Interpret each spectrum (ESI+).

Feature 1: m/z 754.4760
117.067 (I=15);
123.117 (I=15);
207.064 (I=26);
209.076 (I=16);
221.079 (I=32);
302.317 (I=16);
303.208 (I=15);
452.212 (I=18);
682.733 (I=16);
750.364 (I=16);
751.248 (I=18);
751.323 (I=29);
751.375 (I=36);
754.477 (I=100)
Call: Ion formula probably C33H72NO17+. A better scan would help confirm this. Retention 3.3 min.

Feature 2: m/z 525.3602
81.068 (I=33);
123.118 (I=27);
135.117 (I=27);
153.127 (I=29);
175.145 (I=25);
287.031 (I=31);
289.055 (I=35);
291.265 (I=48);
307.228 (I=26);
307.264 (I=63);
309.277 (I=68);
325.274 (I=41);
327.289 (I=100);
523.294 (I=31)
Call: Ion formula probably C26H53O10+. A better scan would help confirm this. Some main peaks are unassigned, so the spectrum may be mixed. Retention 3.3 min.

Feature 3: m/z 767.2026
99.042 (I=21);
103.037 (I=7);
127.036 (I=22);
145.049 (I=14) <C6H9O4+>;
161.094 (I=8) <C11H13O+>;
187.057 (I=9);
271.080 (I=29) <C12H15O7+>;
302.041 (I=11);
317.062 (I=100) <C16H13O7+>;
317.109 (I=8) <C10H21O11+>;
318.070 (I=25);
433.146 (I=11) <C22H25O9+>;
765.143 (I=7);
765.308 (I=9)
Call: Ion formula probably C34H39O20+. Estimated probability 0.61. Retention 3.3 min.

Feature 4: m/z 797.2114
127.036 (I=13);
145.050 (I=8) <C6H9O4+>;
173.135 (I=6);
214.010 (I=5);
271.081 (I=9) <C12H15O7+>;
289.082 (I=8) <C19H13O3+>;
307.105 (I=7);
317.067 (I=5) <C16H13O7+>;
332.057 (I=12);
333.060 (I=9) <C16H13O8+>;
347.074 (I=100) <C17H15O8+>;
348.081 (I=12);
395.165 (I=6);
409.056 (I=6)
Call: Ion formula probably C35H41O21+. Estimated probability 0.58. Retention 3.3 min.

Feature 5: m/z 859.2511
109.031 (I=5);
127.036 (I=12);
137.078 (I=4);
225.115 (I=4);
256.077 (I=4);
307.263 (I=5) <C20H35O2+>;
317.216 (I=4);
333.058 (I=13) <C16H13O8+>;
361.056 (I=10);
376.084 (I=8);
391.101 (I=100) <C19H19O9+>;
392.103 (I=23);
697.197 (I=15) <C31H37O18+>;
698.203 (I=6)
Call: C37H47O23+; most likely C37H46O23 as [M+H]+. No structure assigned. Estimated probability 0.87. Retention 3.3 min.

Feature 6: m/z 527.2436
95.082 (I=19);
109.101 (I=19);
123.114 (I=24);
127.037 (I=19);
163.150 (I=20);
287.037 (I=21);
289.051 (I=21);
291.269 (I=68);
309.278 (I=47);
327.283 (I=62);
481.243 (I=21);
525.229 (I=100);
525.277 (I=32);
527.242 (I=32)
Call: Small ions: 109.101 C8H13+. Retention 3.3 min.

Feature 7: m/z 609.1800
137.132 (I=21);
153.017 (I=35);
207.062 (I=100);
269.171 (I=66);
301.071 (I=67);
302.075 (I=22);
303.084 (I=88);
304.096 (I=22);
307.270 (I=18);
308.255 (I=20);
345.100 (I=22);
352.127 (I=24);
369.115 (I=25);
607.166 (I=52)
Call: Ion formula probably C28H33O15+. Retention 3.3 min.

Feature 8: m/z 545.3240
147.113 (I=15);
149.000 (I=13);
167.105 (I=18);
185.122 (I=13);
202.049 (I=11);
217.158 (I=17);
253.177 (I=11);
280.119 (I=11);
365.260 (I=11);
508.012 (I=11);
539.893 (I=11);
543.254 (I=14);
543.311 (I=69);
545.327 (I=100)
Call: Candidate ion formulas, none certain: C27H49N2O7S+, score 0.16. Precursor loses C6H12O6 to 365.260. Retention 3.4 min.

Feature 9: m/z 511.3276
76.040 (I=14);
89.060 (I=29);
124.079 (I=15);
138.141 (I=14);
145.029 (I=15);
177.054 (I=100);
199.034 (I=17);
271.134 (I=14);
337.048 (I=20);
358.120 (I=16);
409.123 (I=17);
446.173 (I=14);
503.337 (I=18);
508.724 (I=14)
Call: Ion formula probably C28H47O8+. Some main peaks are unassigned, so the spectrum may be mixed. Retention 3.4 min.

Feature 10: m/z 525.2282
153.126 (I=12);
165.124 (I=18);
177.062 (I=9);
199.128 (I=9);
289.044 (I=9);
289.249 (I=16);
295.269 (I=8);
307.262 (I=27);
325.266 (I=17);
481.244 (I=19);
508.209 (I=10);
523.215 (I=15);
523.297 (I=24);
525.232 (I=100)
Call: Ion formula probably C24H38NaO11+. A better scan would help confirm this. Retention 3.4 min.

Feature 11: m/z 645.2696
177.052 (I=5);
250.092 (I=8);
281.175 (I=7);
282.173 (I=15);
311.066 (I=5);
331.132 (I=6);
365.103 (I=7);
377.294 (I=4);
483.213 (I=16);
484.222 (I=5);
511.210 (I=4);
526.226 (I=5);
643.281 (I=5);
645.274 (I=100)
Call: Precursor loses C6H10O5 to 483.213. Retention 3.4 min.

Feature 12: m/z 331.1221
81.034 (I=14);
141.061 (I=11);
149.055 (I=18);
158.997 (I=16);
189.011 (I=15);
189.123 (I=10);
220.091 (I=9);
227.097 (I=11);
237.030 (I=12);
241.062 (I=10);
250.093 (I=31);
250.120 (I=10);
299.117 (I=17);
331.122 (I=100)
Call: Ion formula probably C16H19N4O2S+. Another ion of the same compound would help confirm this. Retention 3.4 min.

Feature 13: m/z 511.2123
127.037 (I=12) <C4H8NaO3+>;
150.094 (I=10);
177.006 (I=8);
177.054 (I=15) <C10H9O3+>;
179.068 (I=8);
207.067 (I=11);
263.166 (I=6);
313.063 (I=6);
346.113 (I=7);
347.071 (I=7);
425.213 (I=28) <C20H34NaO8+>;
467.223 (I=37) <C22H36NaO9+>;
468.227 (I=17);
511.213 (I=100) <C23H36NaO11+ (precursor)>
Call: Ion formula probably C23H36NaO11+. A better scan would help confirm this. Estimated probability 0.80. Retention 3.5 min.

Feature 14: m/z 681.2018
147.077 (I=8);
235.113 (I=7);
284.078 (I=7);
287.084 (I=7);
299.051 (I=14) <C16H11O6+>;
314.072 (I=9);
317.062 (I=34) <C16H13O7+>;
342.072 (I=10);
347.052 (I=6) <C20H11O6+>;
375.105 (I=100) <C19H19O8+>;
376.107 (I=32);
377.117 (I=8);
679.351 (I=6);
681.202 (I=23) <C31H37O17+ (precursor)>
Call: Ion formula probably C31H37O17+. Estimated probability 0.59. Retention 3.5 min.

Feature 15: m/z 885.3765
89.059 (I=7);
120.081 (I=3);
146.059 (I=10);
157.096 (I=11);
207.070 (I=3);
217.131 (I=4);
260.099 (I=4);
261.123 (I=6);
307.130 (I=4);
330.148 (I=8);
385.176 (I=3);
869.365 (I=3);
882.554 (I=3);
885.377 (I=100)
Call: Small ions: 120.081 C8H10N+, 89.059 C4H9O2+. Often a marker: 120.081 (phenylalanine immonium), 89.059 (polyethylene glycol unit); isomers are possible. Retention 3.5 min.

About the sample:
Organism: Citrus sinensis
Acquired on: maXis 4G
Study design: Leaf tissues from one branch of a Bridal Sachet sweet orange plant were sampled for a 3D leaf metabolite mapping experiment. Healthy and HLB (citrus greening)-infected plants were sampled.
Extract: ethanol (100%)
Material: leaf
Dataset: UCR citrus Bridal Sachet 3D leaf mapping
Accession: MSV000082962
